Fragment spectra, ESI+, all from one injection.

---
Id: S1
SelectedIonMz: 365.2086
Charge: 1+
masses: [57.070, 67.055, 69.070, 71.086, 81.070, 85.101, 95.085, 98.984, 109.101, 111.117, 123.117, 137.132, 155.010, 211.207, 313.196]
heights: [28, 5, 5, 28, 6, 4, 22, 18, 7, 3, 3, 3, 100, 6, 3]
ann: ["C4H9+", "C5H7+", "C5H9+", "C5H11+", "C6H9+", "C6H13+", "C7H11+", "H4O4P+", "C8H13+", null, null, null, "C3H8O5P+", "C14H27O+", null]
Interpretation: Ion formula probably C17H34O6P+. Estimated probability 0.61. Elutes at 5.5 min.

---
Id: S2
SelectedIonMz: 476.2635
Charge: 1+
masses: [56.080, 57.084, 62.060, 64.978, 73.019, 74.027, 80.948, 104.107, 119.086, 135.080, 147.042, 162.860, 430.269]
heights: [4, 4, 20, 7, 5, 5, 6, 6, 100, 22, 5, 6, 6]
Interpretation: Low-mass fragments fit 119.086 C9H11+, 104.107 C5H14NO+, 62.060 C2H8NO+. Formula: undetermined. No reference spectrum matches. Elutes at 5.6 min.

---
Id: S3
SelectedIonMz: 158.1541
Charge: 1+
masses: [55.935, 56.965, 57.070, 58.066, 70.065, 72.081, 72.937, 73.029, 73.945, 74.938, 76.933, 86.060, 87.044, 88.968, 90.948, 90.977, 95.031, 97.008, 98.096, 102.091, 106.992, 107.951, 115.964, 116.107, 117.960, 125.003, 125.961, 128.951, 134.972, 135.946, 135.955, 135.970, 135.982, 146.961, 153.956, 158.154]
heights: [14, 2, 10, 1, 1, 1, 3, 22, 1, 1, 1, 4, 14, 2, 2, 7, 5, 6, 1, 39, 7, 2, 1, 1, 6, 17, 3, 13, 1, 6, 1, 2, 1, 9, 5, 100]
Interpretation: Likely formula C9H19NO ([M+H]+, ion C9H20NO+). Elutes at 5.8 min.

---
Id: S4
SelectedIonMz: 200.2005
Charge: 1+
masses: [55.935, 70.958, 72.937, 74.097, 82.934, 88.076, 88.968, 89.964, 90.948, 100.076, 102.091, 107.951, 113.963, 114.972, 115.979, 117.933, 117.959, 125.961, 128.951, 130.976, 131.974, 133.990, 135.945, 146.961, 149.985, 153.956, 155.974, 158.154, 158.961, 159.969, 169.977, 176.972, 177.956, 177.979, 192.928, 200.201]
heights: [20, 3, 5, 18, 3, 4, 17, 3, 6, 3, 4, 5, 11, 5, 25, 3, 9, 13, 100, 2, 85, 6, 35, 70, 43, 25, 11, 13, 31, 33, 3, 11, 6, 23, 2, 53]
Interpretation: Ion formula probably C12H26NO+. This scan alone may not settle the call. Some main peaks are unassigned, so the spectrum may be mixed. Elutes at 6.0 min.

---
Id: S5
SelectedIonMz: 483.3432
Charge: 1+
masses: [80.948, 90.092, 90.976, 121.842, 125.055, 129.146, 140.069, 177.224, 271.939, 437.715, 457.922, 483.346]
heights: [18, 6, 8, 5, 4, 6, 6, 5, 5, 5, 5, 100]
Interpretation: Ion formula probably C29H48NaO4+. Another ion of the same compound would help confirm this. Elutes at 6.3 min.

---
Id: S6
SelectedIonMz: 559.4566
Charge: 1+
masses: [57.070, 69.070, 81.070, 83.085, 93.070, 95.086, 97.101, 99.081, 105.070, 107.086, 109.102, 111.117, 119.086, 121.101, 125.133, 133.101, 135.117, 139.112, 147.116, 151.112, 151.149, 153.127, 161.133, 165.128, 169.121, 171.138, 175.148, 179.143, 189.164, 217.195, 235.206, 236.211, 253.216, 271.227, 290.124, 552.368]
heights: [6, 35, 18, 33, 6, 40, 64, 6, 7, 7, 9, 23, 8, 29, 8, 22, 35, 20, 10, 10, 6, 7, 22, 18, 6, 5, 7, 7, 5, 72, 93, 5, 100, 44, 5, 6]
ann: ["C4H9+", "C5H9+", "C6H9+", "C6H11+", "C7H9+", "C7H11+", "C7H13+", "C6H11O+", "C8H9+", "C8H11+", "C8H13+", "C8H15+", "C9H11+", "C9H13+", "C9H17+", "C10H13+", "C10H15+", "C9H15O+", "C11H15+", "C10H15O+", "C11H19+", "C10H17O+", "C12H17+", "C11H17O+", "C10H17O2+", "C10H19O2+", "C13H19+", "C12H19O+", "C14H21+", "C16H25+", "C16H27O+", null, "C16H29O2+", "C16H31O3+", null, null]
Interpretation: Ion formula probably C32H63O7+. Estimated probability 0.53. Elutes at 6.5 min.
Ranked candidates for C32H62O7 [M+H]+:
O=C(O)CCCCCCCCC(O)CCCCCCOC(=O)CCCCCCCCC(O)CCCCCCO 0.07
O=C(O)CCCCCCCCC(CCCCCCO)OC(=O)CCCCCCCCC(O)CCCCCCO 0.06
none of these 0.87

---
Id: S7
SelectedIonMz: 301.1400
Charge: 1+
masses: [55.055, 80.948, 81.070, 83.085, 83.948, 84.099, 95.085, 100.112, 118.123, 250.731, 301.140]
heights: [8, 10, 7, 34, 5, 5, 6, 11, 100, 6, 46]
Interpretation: Ion formula C16H22NaO4+; adduct and structure open. Another ion of the same compound would help confirm this. Some main peaks are unassigned, so the spectrum may be mixed. Elutes at 6.7 min.

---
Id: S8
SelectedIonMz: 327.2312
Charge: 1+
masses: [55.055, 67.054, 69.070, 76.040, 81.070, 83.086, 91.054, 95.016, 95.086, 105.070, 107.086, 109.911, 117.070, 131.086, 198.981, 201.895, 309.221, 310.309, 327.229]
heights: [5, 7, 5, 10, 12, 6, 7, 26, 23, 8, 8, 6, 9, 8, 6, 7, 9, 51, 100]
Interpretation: Mass differences fit H2O to 309.221. Low-mass fragments fit 131.086 C10H11+, 117.070 C9H9+, 107.086 C8H11+, 105.070 C8H9+, 95.086 C7H11+, 91.054 C7H7+, 83.086 C6H11+, 81.070 C6H9+, 76.040 C2H6NO2+, 69.070 C5H9+, 67.054 C5H7+, 55.055 C4H7+. Formula: undetermined. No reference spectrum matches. Elutes at 6.7 min.

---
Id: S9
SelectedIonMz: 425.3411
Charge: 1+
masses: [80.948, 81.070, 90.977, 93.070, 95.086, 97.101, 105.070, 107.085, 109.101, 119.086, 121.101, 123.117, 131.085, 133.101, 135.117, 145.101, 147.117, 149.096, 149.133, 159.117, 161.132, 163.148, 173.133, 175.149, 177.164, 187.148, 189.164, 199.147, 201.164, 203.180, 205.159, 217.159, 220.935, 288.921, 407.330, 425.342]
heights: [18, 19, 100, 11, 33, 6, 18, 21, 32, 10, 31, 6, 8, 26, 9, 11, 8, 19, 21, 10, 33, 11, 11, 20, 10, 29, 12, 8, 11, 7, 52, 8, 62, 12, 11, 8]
ann: [null, "C6H9+", null, "C7H9+", "C7H11+", "C7H13+", "C8H9+", "C8H11+", "C8H13+", "C9H11+", "C9H13+", "C9H15+", "C10H11+", "C10H13+", "C10H15+", "C11H13+", "C11H15+", "C10H13O+", "C11H17+", "C12H15+", "C12H17+", "C12H19+", "C13H17+", "C13H19+", "C13H21+", "C14H19+", "C14H21+", "C15H19+", "C15H21+", "C15H23+", "C14H21O+", "C15H21O+", null, null, "C29H43O+", "precursor"]
Interpretation: Ion formula probably C29H45O2+. Estimated probability 0.59. Elutes at 6.8 min.

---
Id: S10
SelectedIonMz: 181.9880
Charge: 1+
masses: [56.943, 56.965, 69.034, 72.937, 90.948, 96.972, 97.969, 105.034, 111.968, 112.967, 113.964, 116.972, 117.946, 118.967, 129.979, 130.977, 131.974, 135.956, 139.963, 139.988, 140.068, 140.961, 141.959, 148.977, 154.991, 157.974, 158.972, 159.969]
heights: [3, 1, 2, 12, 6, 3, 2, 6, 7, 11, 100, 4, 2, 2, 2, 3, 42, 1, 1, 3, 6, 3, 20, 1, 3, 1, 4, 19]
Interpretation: Reads as inorganic or metal-containing ion. Estimated probability 0.80. Elutes at 6.8 min.

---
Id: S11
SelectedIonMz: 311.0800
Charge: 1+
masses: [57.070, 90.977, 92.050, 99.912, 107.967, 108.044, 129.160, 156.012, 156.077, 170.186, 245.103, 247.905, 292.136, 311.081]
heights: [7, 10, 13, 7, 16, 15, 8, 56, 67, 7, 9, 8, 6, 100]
ann: ["C4H9+", null, "C6H6N+ from *c1ccc(N)cc1", null, null, "C6H6NO+", null, "C6H6NO2S+ from *S(=O)(=O)c1ccc(N)cc1", "C6H10N3O2+ from *Nc1cc(OC)nc(OC)n1", null, "C12H13N4O2+", null, null, "precursor"]
Interpretation: [M+H]+ of C12H14N4O4S, probably Sulfadimethoxine, COc1cc(NS(=O)(=O)c2ccc(N)cc2)nc(OC)n1. Estimated probability 0.73. Elutes at 6.8 min.
Ranked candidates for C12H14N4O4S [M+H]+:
Sulfadimethoxine, COc1cc(NS(=O)(=O)c2ccc(N)cc2)nc(OC)n1 0.73
sulphamoprine, COc1cc(OC)nc(NS(=O)(=O)c2ccc(N)cc2)n1 0.10
Sulfadoxine, COc1ncnc(NS(=O)(=O)c2ccc(N)cc2)c1OC 0.08
none of these 0.09

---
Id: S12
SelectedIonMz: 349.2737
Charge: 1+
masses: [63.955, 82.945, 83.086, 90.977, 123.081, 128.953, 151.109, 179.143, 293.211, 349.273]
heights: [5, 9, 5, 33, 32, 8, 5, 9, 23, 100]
ann: [null, null, "C6H11+", null, "C8H11O+", null, null, "C12H19O+", "C18H29O3+", "precursor"]
Interpretation: Ion formula probably C22H37O3+. This scan alone may not settle the call. Estimated probability 0.81. Elutes at 7.9 min.

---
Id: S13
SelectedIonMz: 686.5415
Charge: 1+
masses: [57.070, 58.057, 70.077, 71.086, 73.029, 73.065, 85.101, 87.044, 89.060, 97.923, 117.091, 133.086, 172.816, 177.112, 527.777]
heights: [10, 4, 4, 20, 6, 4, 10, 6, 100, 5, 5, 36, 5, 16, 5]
ann: ["C4H9+", null, null, "C5H11+", "C3H5O2+", "C4H9O+", "C6H13+", "C4H7O2+", "C4H9O2+", null, "C6H13O2+", "C6H13O3+", null, "C8H17O4+", null]
Interpretation: [M+NH4]+ of C35H72O11; a weak lead is CCCCCCCCCCCCCCCOCCOCCOCCOCCOCCOCCOCCOCCOCCOCCO or something close to it. Likely class: Organooxygen compounds. Estimated probability 0.52. Elutes at 8.0 min.
Ranked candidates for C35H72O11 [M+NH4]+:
CCCCCCCCCCCCCCCOCCOCCOCCOCCOCCOCCOCCOCCOCCOCCO 0.40
none of these 0.60

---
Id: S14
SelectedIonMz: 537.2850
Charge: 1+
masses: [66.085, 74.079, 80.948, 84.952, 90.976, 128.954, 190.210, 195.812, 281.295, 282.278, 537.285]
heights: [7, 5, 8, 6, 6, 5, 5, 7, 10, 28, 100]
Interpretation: Ion formula probably C33H37N4O3+. Elutes at 8.2 min.

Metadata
Organism or sample type: Mus musculus
Mass spectrometer: Q Exactive
Preparation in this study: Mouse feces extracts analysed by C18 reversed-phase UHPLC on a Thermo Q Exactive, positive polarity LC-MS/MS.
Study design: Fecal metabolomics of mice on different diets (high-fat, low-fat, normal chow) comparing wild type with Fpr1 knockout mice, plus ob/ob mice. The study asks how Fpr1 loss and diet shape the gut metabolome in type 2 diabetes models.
Genotype: Fpr1 knockout
Material: feces
Medium: normal chow diet
Title: SEED - Fpr1
